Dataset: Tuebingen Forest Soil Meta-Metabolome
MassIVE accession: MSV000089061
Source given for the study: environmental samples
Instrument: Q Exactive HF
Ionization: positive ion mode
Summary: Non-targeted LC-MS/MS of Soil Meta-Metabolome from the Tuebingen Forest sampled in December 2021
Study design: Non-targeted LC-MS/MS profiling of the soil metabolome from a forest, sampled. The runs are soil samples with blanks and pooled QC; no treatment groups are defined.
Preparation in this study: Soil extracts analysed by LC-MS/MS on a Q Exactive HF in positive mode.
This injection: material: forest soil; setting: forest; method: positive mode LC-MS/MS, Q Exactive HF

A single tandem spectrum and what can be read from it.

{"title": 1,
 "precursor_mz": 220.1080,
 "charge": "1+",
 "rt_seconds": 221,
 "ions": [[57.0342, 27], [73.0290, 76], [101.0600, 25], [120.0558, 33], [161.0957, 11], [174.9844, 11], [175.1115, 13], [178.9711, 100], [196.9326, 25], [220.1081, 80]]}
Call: Fragments with one fitting formula: 120.0558 C6H6N3+, 73.0290 C3H5O2+.
